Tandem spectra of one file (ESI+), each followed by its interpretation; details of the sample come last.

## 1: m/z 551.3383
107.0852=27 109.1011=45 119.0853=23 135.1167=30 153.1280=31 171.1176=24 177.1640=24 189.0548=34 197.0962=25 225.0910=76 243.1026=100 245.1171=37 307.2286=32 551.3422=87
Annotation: Tentative formulas, best first: C34H47O6+ 0.87; C26H51N2O8S+ 0.09. Under C34H47O6+: main product ions: 307.2286 C19H31O3+, 245.1171 C15H17O3+, 243.1026 C15H15O3+, 225.0910 C15H13O2+, 197.0962 C14H13O+, 189.0548 C11H9O3+, 177.1640 C13H21+, 171.1176 C13H15+, 153.1280 C10H17O+, 135.1167 C10H15+, 119.0853 C9H11+, 109.1011 C8H13+, 107.0852 C8H11+. RT = 4.9 min

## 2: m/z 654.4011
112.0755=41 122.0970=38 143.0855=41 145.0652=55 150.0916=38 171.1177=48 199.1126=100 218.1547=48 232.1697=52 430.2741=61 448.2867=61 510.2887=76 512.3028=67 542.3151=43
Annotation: Tentatively CCC1=CC2C(=O)OC3CC(CC=C(C)CC(C)C=CC=C4COC(C1O)C42O)OC1(CC(=NOC)C(C)C(C(C)=CC(C)C)O1)C3 or a related isomer (C38H55NO8, [M+H]+). Class: Macrolides and analogues. Confidence 0.51. RT = 5.0 min.
Peak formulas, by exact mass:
- 112.0755 C6H10NO+
- 122.0970 C8H12N+
- 143.0855 C11H11+
- 145.0652 C10H9O+
- 150.0916 C9H12NO+
- 171.1177 C13H15+
- 199.1126 C14H15O+
- 218.1547 C14H20NO+
- 232.1697 C15H22NO+
- 430.2741 C29H36NO2+
- 448.2867 C29H38NO3+
- 512.3028 C30H42NO6+
Chance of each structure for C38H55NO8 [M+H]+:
- 0.26 CON=C1CC2(CC3CC(CC=C(C)CC(C)C=CC=C4COC5C(OC)C(C)=CC(C(=O)O3)C45O)O2)OC(C(C)=CC(C)C)C1C
- 0.11 CCC1C(=NOC)CC2(CC3CC(CC=C(C)CC(C)C=CC=C4COC5C(O)C(C)=CC(C(=O)O3)C45O)O2)OC1C(C)=CC(C)C
- 0.10 CCC1=CC2C(=O)OC3CC(CC=C(C)CC(C)C=CC=C4COC(C1O)C42O)OC1(CC(=NOC)C(C)C(C(C)=CC(C)C)O1)C3
- 0.09 CCC(C)C=C(C)C1OC2(CC(=NOC)C1C)CC1CC(CC=C(C)CC(C)C=CC=C3COC4C(O)C(C)=CC(C(=O)O1)C34O)O2
- 0.44 none of these

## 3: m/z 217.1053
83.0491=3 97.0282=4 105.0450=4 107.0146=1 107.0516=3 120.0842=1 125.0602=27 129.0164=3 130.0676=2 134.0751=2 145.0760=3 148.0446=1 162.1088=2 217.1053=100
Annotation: Low-mass fragments fit 105.0450 C6H5N2+, 97.0282 C5H5O2+, 83.0491 C5H7O+. RT = 5.1 min

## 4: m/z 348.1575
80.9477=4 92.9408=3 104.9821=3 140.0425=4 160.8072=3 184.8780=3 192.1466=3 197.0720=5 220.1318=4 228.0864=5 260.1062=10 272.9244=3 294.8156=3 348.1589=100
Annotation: Ion formula probably C20H23NNaO3+. A better scan would help confirm this. RT = 5.3 min

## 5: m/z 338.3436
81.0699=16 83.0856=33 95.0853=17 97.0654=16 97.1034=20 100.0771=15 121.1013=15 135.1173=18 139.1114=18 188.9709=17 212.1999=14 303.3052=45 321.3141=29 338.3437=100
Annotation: Tentatively the lipid FA 22:1 amide (C22H43NO, [M+H]+). RT = 5.4 min

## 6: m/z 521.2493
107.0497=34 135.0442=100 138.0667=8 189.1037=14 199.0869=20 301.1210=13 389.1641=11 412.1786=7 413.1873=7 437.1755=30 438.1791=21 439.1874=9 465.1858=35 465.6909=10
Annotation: Mass differences fit C4H8 to 465.1858. Low-mass fragments fit 138.0667 C6H8N3O+, 107.0497 C7H7O+. RT = 5.5 min

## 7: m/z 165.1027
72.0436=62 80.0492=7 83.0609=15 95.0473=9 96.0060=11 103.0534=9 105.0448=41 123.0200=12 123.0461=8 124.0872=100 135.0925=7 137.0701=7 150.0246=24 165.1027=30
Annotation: Ion formula probably C9H13N2O+. RT = 5.6 min

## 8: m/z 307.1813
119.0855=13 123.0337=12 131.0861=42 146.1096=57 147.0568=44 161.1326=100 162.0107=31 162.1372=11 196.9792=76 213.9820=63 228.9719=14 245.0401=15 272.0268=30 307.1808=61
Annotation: The ion is C20H23N2O+. RT = 5.7 min

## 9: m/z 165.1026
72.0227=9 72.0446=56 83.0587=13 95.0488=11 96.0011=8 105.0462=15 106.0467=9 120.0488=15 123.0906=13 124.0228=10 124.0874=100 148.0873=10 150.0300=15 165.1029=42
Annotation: Ion formula probably C9H13N2O+. A better scan would help confirm this. RT = 6.2 min

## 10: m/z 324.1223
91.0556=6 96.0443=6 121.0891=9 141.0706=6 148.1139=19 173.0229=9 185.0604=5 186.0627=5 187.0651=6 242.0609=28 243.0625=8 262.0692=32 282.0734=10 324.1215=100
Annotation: C17H19NNaO4+; most likely C17H19NO4 as [M+Na]+. No structure assigned. RT = 6.2 min

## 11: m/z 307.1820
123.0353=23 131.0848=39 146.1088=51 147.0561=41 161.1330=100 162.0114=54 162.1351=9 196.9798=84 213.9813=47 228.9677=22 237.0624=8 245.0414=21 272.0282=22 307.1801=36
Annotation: The ion is C20H23N2O+. RT = 7.2 min

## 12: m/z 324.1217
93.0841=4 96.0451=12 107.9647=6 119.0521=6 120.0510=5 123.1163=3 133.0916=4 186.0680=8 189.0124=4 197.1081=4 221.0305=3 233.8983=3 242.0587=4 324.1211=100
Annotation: Low-mass fragments fit 96.0451 C5H6NO+. RT = 7.6 min

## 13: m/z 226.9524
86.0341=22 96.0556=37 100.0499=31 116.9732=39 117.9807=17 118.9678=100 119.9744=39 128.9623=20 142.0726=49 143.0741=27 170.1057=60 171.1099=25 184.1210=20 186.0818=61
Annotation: Reads as inorganic or metal-containing ion. A better scan would help confirm this. Confidence 0.78. RT = 7.8 min

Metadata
Instrument: maXis
Material: pesticide standard mix 4
Method: LC-MS/MS, qTOF maXis II HD
Run type: standard
Data set: Pesticide standards on the qTOF Maxis II HD in positive and negative ionisation mode. Collected for the EU project 3D-Plant2Cells
Keywords: Standards, Pesticides
